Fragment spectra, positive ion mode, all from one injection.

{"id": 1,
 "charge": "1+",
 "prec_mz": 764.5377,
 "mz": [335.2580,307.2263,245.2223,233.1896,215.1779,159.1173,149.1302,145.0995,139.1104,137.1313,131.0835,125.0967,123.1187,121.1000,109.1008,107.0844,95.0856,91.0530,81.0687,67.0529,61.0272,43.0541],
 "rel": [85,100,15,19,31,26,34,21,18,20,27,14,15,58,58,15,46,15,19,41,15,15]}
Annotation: Low-mass fragments fit 159.1173 C12H15+, 125.0967 C8H13O+, 109.1008 C8H13+, 95.0856 C7H11+, 61.0272 C2H5O2+, 43.0541 C3H7+. Retention time: 6.1 min.

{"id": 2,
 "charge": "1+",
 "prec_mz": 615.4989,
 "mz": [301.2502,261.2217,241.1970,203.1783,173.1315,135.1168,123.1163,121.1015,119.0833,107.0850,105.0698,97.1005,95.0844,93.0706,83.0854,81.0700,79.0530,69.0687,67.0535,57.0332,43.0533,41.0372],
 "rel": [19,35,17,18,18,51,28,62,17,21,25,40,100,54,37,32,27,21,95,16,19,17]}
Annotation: Best ion formula, uncertain: C39H67O5+. Retention time: 6.1 min.
Peak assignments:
  m/z 43.0533 C3H7+
  m/z 57.0332 C3H5O+
  m/z 67.0535 C5H7+
  m/z 69.0687 C5H9+
  m/z 79.0530 C6H7+
  m/z 81.0700 C6H9+
  m/z 83.0854 C6H11+
  m/z 93.0706 C7H9+
  m/z 95.0844 C7H11+
  m/z 97.1005 C7H13+
  m/z 105.0698 C8H9+
  m/z 107.0850 C8H11+
  m/z 121.1015 C9H13+
  m/z 123.1163 C9H15+
  m/z 135.1168 C10H15+
  m/z 173.1315 C13H17+
  m/z 203.1783 C15H23+
  m/z 261.2217 C18H29O+
  m/z 301.2502 C21H33O+

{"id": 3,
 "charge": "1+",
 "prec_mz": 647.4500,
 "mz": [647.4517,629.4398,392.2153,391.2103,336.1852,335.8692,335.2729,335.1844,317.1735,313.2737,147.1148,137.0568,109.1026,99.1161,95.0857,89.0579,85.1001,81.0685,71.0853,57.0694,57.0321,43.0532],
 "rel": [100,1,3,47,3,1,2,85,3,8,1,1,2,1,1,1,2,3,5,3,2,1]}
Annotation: C36H64NaO8+; most likely C36H64O8 as [M+Na]+. No structure assigned. Retention time: 6.1 min.
Peak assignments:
  m/z 71.0853 C5H11+
  m/z 313.2737 C19H37O3+
  m/z 391.2103 C20H32NaO6+
  m/z 647.4517 precursor

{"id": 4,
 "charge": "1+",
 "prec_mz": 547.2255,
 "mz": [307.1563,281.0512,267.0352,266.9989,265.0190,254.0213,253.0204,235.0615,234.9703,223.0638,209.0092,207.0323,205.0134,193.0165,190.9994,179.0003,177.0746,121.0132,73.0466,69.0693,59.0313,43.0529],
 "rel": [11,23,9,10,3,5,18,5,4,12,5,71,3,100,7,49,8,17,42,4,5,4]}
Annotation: Reads as siloxane background ion. Retention time: 6.2 min.

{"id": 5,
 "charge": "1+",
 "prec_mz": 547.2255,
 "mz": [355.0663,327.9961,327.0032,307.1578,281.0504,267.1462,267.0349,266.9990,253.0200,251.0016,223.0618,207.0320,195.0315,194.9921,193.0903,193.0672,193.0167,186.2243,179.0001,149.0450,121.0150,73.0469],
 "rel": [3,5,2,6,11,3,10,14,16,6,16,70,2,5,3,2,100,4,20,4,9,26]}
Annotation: Reads as siloxane background ion. Retention time: 6.2 min.

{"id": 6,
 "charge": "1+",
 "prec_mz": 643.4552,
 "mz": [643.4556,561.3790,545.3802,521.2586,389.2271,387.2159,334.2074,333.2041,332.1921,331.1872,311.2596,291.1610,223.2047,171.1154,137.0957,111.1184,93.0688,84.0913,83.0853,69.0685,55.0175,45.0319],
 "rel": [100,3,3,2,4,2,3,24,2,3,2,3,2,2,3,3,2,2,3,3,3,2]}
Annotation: Low-mass fragments fit 83.0853 C6H11+, 69.0685 C5H9+, 55.0175 C3H3O+. Retention time: 6.3 min.

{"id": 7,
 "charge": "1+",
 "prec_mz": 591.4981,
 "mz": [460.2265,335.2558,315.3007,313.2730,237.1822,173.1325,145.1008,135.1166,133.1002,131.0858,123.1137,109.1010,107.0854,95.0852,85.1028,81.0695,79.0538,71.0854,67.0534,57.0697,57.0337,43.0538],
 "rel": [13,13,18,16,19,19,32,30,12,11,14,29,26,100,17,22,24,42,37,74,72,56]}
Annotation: Best ion formula, uncertain: C37H67O5+. Retention time: 6.5 min.
Peak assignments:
  m/z 43.0538 C3H7+
  m/z 57.0337 C3H5O+
  m/z 57.0697 C4H9+
  m/z 67.0534 C5H7+
  m/z 71.0854 C5H11+
  m/z 79.0538 C6H7+
  m/z 81.0695 C6H9+
  m/z 95.0852 C7H11+
  m/z 107.0854 C8H11+
  m/z 109.1010 C8H13+
  m/z 131.0858 C10H11+
  m/z 133.1002 C10H13+
  m/z 135.1166 C10H15+
  m/z 145.1008 C11H13+
  m/z 173.1325 C13H17+
  m/z 313.2730 C19H37O3+
  m/z 335.2558 C21H35O3+

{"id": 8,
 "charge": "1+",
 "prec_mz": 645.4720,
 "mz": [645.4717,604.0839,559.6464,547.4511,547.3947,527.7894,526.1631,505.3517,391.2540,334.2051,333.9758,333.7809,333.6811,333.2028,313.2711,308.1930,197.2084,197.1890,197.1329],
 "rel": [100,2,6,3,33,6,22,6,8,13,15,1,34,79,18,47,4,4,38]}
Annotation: Best ion formula, uncertain: C39H65O7+. This scan alone may not settle the call. Retention time: 6.5 min.
Peak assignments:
  m/z 197.1329 C15H17+
  m/z 197.1890 C13H25O+
  m/z 313.2711 C19H37O3+
  m/z 333.2028 C20H29O4+
  m/z 505.3517 C30H49O6+
  m/z 547.3947 C33H55O6+ (C6H10O lost)
  m/z 645.4717 precursor

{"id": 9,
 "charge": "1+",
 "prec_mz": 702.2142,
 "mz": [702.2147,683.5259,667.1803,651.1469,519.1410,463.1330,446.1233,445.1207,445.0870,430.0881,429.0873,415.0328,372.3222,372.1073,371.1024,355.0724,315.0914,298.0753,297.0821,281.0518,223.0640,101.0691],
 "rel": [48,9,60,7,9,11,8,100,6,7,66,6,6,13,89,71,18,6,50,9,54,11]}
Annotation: Reads as siloxane background ion. Retention time: 6.5 min.

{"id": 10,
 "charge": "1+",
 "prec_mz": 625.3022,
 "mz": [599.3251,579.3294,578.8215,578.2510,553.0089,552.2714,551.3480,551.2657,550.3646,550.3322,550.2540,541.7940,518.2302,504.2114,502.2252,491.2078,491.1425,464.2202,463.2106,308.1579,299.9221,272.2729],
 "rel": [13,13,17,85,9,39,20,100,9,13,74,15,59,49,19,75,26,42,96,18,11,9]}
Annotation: C36H41N4O6+; most likely C36H40N4O6 as [M+H]+. No structure assigned. Class: Tetrapyrroles and derivatives. This scan alone may not settle the call. Retention time: 6.5 min.
Peak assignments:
  m/z 308.1579 C15H22N3O4+
  m/z 464.2202 C31H30NO3+
  m/z 502.2252 C33H30N2O3+•
  m/z 504.2114 C28H30N3O6+
  m/z 550.2540 C35H36NO5+ (CH5N3O lost)
  m/z 551.2657 C33H35N4O4+ (C3H6O2 lost)
Candidates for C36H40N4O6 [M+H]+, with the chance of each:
  CCC1c2cc3[nH]c4c(c3C)C(=O)C(C(=O)OC)c4c3nc(cc4[nH]c(cc(n2)C1C)c(C(C)=O)c4C)C(C)C3CCC(=O)OC (22%)
  COC(=O)CCc1c2[nH]c(c1C)C=c1[nH]c(c(C)c1C(C)=O)=Cc1[nH]c(c(C)c1C(C)=O)C=c1[nH]c(c(CCC(=O)OC)c1C)=C2 (11%)
  COC(=O)CCC1=C(C)c2cc3[nH]c(cc3C)cc3[nH]c(cc4nc(cc1n2)C(CCC(=O)OC)=C4C)c(CCC(=O)OC)c3C (9%)
  none of these (58%)

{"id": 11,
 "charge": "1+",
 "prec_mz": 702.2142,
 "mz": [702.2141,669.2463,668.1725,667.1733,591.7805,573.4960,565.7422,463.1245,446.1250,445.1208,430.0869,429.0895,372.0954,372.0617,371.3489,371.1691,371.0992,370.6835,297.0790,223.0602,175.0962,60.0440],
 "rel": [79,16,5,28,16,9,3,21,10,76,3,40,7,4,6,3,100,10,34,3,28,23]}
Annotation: Reads as siloxane background ion. This scan alone may not settle the call. Retention time: 6.6 min.

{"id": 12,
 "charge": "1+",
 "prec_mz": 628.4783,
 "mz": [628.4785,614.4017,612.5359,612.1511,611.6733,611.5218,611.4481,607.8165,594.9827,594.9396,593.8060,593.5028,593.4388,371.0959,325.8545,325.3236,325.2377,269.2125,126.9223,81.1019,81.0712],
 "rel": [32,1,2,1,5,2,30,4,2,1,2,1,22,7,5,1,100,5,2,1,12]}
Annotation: Best ion formula, uncertain: C35H66NO8+. This scan alone may not settle the call. Retention time: 6.6 min.
Peak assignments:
  m/z 325.2377 C19H33O4+
  m/z 593.4388 C35H61O7+ (H2O + NH3 lost)
  m/z 611.4481 C35H63O8+ (NH3 lost)
  m/z 628.4785 precursor

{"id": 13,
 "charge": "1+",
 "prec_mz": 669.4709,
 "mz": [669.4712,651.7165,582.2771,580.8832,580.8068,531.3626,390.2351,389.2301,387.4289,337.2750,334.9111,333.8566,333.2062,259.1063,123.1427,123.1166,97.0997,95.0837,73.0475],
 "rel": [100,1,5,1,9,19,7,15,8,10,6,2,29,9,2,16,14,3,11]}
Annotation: Tentative formulas, best first: C39H66NaO7+, score 0.19. Low-mass fragments fit 123.1166 C9H15+, 97.0997 C7H13+. Retention time: 6.6 min.

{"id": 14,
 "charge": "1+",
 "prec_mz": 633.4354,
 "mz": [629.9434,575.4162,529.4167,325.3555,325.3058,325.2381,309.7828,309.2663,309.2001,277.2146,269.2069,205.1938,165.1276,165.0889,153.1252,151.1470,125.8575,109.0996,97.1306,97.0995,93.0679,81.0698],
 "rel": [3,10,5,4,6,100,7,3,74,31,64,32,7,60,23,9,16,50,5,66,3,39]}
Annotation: Best ion formula, uncertain: C35H62NaO8+. This ion alone may not settle the call. Retention time: 6.6 min.
Peak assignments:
  m/z 81.0698 C6H9+
  m/z 151.1470 C11H19+
  m/z 153.1252 C8H18NaO+
  m/z 165.0889 C8H14NaO2+
  m/z 165.1276 C11H17O+
  m/z 205.1938 C15H25+
  m/z 269.2069 C14H30NaO3+
  m/z 325.2381 C19H33O4+

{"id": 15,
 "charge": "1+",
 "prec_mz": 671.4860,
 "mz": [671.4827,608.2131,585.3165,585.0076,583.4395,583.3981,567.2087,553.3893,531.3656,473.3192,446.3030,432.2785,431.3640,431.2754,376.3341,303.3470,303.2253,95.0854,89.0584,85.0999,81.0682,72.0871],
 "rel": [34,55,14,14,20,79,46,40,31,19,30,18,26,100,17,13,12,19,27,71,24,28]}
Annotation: Low-mass fragments fit 95.0854 C7H11+, 89.0584 C4H9O2+, 85.0999 C6H13+. Commonly read as 89.0584 (polyethylene glycol unit), though other structures fit. Retention time: 6.7 min.

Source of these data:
Organism or sample type: Thapsia garganica
Preparation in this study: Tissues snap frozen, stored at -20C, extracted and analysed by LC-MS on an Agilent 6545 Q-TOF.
Study: Thapsia Chemical Defense
Accession: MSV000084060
